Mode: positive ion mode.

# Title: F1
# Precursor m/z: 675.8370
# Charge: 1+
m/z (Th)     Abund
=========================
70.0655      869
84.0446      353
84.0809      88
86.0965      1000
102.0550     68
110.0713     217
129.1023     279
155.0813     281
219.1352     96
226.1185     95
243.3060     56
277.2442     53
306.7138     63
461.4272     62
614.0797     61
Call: Low-mass fragments fit 129.1023 C6H13N2O+, 110.0713 C5H8N3+, 102.0550 C4H8NO2+, 86.0965 C5H12N+, 84.0809 C5H10N+, 84.0446 C4H6NO+, 70.0655 C4H8N+. No confident formula. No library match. RT = 180 s

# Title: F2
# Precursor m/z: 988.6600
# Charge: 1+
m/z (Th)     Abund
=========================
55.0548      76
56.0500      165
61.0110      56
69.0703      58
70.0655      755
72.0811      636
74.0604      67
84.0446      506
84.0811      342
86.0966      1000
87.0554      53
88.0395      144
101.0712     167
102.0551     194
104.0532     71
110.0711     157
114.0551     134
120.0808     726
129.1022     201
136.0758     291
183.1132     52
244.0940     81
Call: Low-mass fragments fit 136.0758 C8H10NO+, 129.1022 C6H13N2O+, 120.0808 C8H10N+, 114.0551 C5H8NO2+, 110.0711 C5H8N3+, 102.0551 C4H8NO2+, 101.0712 C4H9N2O+, 88.0395 C3H6NO2+, 87.0554 C3H7N2O+, 86.0966 C5H12N+, 84.0811 C5H10N+, 84.0446 C4H6NO+, 74.0604 C3H8NO+, 72.0811 C4H10N+, 70.0655 C4H8N+, 69.0703 C5H9+, 56.0500 C3H6N+, 55.0548 C4H7+. No confident formula. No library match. RT = 285 s

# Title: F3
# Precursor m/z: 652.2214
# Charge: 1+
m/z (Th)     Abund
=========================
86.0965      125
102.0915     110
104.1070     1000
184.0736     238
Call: Low-mass fragments fit 104.1070 C5H14NO+, 102.0915 C5H12NO+, 86.0965 C5H12N+. No confident formula. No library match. RT = 373 s

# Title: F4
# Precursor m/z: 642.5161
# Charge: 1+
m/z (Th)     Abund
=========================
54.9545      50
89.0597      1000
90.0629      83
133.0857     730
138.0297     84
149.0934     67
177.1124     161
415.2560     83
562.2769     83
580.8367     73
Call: Likely formula C33H68O10 ([M+NH4]+, ion C33H72NO10+). RT = 440 s.
Candidates for C33H68O10 [M+NH4]+, with the chance of each: 0.46 CCCCCCCCCCCCCCCOCCOCCOCCOCCOCCOCCOCCOCCOCCO; 0.03 CCCCCCCCCCCCCC(C)OCCOCCOCCOCCOCCOCCOCCOCCOCCO (in silico); 0.51 none of these
Annotated peaks: 89.0597: C4H9O2+; 133.0857: C6H13O3+; 177.1124: C8H17O4+

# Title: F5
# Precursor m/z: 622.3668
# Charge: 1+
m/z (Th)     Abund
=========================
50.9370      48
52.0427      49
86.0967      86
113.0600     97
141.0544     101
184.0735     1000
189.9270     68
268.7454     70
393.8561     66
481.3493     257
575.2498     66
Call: Losses from the precursor: C2H8NO4P to 481.3493. Low-mass fragments fit 113.0600 C6H9O2+, 86.0967 C5H12N+. Formula candidates: C28H58NNaO10P+ (score 0.13, explains 69%). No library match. RT = 450 s

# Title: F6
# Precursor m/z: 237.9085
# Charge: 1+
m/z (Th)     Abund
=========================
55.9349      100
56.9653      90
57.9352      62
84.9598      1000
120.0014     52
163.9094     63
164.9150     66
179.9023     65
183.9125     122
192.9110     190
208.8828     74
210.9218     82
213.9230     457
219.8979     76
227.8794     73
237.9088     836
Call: Likely inorganic or metal-containing ion. RT = 720 s

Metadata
Species: Mus musculus
Acquired on: Q Exactive
Preparation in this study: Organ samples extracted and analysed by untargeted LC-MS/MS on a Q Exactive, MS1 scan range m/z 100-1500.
Sex: female
Material: heart
Data set: ABX 3D Mouse Plates 22-28
